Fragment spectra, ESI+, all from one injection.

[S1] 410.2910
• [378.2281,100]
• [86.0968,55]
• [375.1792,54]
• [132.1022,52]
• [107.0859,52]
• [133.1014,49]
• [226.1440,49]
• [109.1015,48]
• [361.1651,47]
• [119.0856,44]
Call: Fragments with one fitting formula: 133.1014 C10H13+, 132.1022 C6H14NO2+, 119.0856 C9H11+, 109.1015 C8H13+, 107.0859 C8H11+, 86.0968 C5H12N+. Eluted at 8.6 min.

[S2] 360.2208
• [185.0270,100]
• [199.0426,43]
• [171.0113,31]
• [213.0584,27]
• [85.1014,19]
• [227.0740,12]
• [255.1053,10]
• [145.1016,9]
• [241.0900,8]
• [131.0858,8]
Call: Fragments with one fitting formula: 145.1016 C11H13+, 131.0858 C10H11+, 85.1014 C6H13+. Eluted at 8.2 min.

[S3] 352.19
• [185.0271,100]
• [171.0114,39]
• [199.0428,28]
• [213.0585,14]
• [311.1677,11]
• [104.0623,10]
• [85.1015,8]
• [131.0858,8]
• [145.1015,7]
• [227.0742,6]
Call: Fragments with one fitting formula: 145.1015 C11H13+, 131.0858 C10H11+, 85.1015 C6H13+. Eluted at 7.6 min.

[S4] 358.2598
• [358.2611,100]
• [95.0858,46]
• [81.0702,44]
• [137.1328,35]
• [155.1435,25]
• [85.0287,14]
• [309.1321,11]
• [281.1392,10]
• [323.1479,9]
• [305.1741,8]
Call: Fragments with one fitting formula: 155.1435 C10H19O+, 137.1328 C10H17+, 95.0858 C7H11+, 85.0287 C4H5O2+, 81.0702 C6H9+. Eluted at 7.5 min.

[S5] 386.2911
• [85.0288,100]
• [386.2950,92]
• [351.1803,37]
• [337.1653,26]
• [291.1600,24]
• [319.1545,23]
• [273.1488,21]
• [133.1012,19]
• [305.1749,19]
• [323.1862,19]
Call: Fragments with one fitting formula: 133.1012 C10H13+, 85.0288 C4H5O2+. Eluted at 7.5 min.

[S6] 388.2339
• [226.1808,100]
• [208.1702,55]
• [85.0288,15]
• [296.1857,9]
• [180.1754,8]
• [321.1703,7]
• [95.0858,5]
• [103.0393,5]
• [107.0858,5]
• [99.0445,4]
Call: Fragments with one fitting formula: 95.0858 C7H11+, 85.0288 C4H5O2+. Eluted at 7.5 min.

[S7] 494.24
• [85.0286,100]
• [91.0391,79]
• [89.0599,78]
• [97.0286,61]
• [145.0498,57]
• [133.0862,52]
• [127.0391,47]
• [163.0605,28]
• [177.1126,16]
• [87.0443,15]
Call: Fragments with one fitting formula: 163.0605 C6H11O5+, 145.0498 C6H9O4+, 133.0862 C6H13O3+, 127.0391 C6H7O3+, 97.0286 C5H5O2+, 91.0391 C3H7O3+, 89.0599 C4H9O2+, 87.0443 C4H7O2+, 85.0286 C4H5O2+. Eluted at 6.2 min.

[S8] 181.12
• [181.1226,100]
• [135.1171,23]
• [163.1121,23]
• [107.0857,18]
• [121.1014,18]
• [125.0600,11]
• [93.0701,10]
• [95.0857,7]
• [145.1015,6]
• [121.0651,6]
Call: Fragments with one fitting formula: 121.0651 C8H9O+, 107.0857 C8H11+. Eluted at 7.9 min.

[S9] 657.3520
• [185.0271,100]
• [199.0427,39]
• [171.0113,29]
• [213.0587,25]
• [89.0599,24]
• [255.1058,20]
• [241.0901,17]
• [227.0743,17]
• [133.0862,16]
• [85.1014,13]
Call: Fragments with one fitting formula: 133.0862 C6H13O3+, 89.0599 C4H9O2+, 85.1014 C6H13+. Eluted at 7.7 min.

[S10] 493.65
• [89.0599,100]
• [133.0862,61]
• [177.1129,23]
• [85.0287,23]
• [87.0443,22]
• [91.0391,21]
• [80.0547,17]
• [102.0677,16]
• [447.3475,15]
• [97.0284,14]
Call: Fragments with one fitting formula: 133.0862 C6H13O3+, 97.0284 C5H5O2+, 91.0391 C3H7O3+, 89.0599 C4H9O2+, 87.0443 C4H7O2+, 85.0287 C4H5O2+. Eluted at 6.2 min.

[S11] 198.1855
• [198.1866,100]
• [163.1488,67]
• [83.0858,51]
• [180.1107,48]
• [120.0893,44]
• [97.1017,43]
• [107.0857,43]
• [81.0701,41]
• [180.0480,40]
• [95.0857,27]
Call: Fragments with one fitting formula: 97.1017 C7H13+, 95.0857 C7H11+, 83.0858 C6H11+, 81.0701 C6H9+. Eluted at 6.8 min.

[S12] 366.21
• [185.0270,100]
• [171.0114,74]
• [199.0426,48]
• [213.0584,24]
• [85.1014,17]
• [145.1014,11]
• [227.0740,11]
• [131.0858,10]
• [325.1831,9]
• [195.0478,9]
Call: Fragments with one fitting formula: 145.1014 C11H13+, 131.0858 C10H11+, 85.1014 C6H13+. Eluted at 8.3 min.

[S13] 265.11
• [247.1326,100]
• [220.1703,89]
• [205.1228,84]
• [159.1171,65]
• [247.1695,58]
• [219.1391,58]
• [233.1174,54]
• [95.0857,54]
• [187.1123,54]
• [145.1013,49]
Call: Fragments with one fitting formula: 159.1171 C12H15+, 145.1013 C11H13+, 95.0857 C7H11+. Eluted at 8.4 min.

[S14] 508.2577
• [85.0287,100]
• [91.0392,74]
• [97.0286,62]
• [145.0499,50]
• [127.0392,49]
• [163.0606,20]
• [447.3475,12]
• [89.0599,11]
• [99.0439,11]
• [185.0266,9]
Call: Fragments with one fitting formula: 163.0606 C6H11O5+, 145.0499 C6H9O4+, 127.0392 C6H7O3+, 99.0439 C5H7O2+, 97.0286 C5H5O2+, 91.0392 C3H7O3+, 89.0599 C4H9O2+, 85.0287 C4H5O2+. Eluted at 6.7 min.

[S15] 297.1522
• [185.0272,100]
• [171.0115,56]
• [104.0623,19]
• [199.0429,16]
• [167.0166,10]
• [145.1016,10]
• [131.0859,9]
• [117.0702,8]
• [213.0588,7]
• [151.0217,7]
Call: Fragments with one fitting formula: 145.1016 C11H13+, 131.0859 C10H11+, 117.0702 C9H9+. Eluted at 7.0 min.

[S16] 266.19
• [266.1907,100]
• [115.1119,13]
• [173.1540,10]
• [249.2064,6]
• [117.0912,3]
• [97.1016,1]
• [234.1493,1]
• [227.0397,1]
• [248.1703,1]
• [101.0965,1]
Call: Fragments with one fitting formula: 173.1540 C10H21O2+, 117.0912 C6H13O2+, 115.1119 C7H15O+, 101.0965 C6H13O+, 97.1016 C7H13+. Eluted at 8.1 min.

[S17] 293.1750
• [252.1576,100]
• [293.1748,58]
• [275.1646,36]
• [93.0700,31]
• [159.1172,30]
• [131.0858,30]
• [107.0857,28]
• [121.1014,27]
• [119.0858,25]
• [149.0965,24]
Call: Fragments with one fitting formula: 159.1172 C12H15+, 149.0965 C10H13O+, 131.0858 C10H11+, 121.1014 C9H13+, 119.0858 C9H11+, 107.0857 C8H11+, 93.0700 C7H9+. Eluted at 7.8 min.

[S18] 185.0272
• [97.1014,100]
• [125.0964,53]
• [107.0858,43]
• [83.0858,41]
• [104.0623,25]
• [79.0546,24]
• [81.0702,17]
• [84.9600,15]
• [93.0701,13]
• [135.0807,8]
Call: Fragments with one fitting formula: 93.0701 C7H9+, 81.0702 C6H9+, 79.0546 C6H7+. Eluted at 7.0 min.

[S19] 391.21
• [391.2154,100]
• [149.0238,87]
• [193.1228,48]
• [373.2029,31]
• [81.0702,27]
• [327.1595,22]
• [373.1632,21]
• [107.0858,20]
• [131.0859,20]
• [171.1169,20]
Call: Fragments with one fitting formula: 171.1169 C13H15+, 131.0859 C10H11+, 107.0858 C8H11+, 81.0702 C6H9+. Eluted at 7.5 min.

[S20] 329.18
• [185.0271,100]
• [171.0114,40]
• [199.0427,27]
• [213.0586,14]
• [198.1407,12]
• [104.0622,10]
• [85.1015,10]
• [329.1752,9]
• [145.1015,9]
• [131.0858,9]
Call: Fragments with one fitting formula: 145.1015 C11H13+, 131.0858 C10H11+, 85.1015 C6H13+. Eluted at 7.7 min.

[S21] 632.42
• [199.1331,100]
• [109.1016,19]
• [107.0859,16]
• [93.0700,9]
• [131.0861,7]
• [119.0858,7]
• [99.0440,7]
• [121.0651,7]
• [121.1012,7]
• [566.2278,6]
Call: Fragments with one fitting formula: 131.0861 C10H11+, 121.1012 C9H13+, 121.0651 C8H9O+, 119.0858 C9H11+, 109.1016 C8H13+, 107.0859 C8H11+, 99.0440 C5H7O2+, 93.0700 C7H9+. Eluted at 8.3 min.

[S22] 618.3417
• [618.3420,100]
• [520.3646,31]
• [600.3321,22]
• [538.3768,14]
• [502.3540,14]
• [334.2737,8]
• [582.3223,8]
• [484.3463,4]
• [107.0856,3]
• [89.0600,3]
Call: Fragments with one fitting formula: 107.0856 C8H11+, 89.0600 C4H9O2+. Eluted at 6.8 min.

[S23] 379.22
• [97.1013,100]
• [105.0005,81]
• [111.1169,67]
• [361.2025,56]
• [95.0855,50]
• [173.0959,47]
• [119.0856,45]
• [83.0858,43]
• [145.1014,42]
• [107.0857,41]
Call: Fragments with one fitting formula: 145.1014 C11H13+, 119.0856 C9H11+, 111.1169 C8H15+, 107.0857 C8H11+, 97.1013 C7H13+, 95.0855 C7H11+, 83.0858 C6H11+. Eluted at 8.2 min.

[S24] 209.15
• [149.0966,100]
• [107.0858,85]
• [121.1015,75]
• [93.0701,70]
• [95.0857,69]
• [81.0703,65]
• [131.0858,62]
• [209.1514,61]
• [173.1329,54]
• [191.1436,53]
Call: Unassigned. Eluted at 7.4 min.

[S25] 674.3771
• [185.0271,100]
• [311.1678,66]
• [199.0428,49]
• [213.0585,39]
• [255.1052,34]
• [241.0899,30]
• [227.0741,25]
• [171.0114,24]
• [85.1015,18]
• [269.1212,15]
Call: Fragments with one fitting formula: 85.1015 C6H13+. Eluted at 7.7 min.

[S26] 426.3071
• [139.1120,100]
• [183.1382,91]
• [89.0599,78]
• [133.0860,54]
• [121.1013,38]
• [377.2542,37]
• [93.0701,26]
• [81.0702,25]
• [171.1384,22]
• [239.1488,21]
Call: Fragments with one fitting formula: 171.1384 C10H19O2+, 139.1120 C9H15O+, 133.0860 C6H13O3+, 121.1013 C9H13+, 93.0701 C7H9+, 89.0599 C4H9O2+, 81.0702 C6H9+. Eluted at 8.2 min.

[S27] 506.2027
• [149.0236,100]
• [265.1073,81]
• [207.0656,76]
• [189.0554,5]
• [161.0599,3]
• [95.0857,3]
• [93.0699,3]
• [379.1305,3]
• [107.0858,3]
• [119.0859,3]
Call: No annotation. Eluted at 8.3 min.

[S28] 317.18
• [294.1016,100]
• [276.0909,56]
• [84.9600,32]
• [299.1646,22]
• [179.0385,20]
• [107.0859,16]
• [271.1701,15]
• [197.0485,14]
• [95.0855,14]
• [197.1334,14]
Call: Fragments with one fitting formula: 107.0859 C8H11+, 95.0855 C7H11+. Eluted at 7.8 min.

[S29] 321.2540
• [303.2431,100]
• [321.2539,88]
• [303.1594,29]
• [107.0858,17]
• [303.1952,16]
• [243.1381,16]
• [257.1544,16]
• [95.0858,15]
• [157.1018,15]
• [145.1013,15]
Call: Fragments with one fitting formula: 157.1018 C12H13+, 145.1013 C11H13+, 107.0858 C8H11+, 95.0858 C7H11+. Eluted at 8.1 min.

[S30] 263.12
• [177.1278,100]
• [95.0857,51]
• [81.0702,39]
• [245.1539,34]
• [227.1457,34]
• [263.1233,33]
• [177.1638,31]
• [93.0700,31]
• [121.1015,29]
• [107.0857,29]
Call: Fragments with one fitting formula: 121.1015 C9H13+, 107.0857 C8H11+, 95.0857 C7H11+, 93.0700 C7H9+, 81.0702 C6H9+. Eluted at 8.8 min.

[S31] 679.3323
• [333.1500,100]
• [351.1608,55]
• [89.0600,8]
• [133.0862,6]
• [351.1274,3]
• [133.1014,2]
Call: Fragments with one fitting formula: 133.0862 C6H13O3+, 89.0600 C4H9O2+. Eluted at 7.7 min.

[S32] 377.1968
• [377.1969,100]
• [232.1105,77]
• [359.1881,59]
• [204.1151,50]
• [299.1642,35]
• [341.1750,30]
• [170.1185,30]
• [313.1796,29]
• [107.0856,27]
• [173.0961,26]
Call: Fragments with one fitting formula: 170.1185 C9H16NO2+, 107.0856 C8H11+. Eluted at 7.2 min.

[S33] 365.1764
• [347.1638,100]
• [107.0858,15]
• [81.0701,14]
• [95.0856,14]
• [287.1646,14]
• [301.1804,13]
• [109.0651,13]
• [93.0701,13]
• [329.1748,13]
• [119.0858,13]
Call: Fragments with one fitting formula: 119.0858 C9H11+, 109.0651 C7H9O+, 107.0858 C8H11+, 95.0856 C7H11+, 93.0701 C7H9+, 81.0701 C6H9+. Eluted at 8.3 min.

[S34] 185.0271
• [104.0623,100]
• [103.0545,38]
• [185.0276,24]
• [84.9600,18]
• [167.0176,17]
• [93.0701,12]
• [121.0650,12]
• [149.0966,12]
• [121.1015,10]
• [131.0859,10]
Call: Fragments with one fitting formula: 121.0650 C8H9O+, 103.0545 C8H7+, 93.0701 C7H9+. Eluted at 7.7 min.

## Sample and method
Source given for the study: environmental samples
Instrument: Q Exactive
Preparation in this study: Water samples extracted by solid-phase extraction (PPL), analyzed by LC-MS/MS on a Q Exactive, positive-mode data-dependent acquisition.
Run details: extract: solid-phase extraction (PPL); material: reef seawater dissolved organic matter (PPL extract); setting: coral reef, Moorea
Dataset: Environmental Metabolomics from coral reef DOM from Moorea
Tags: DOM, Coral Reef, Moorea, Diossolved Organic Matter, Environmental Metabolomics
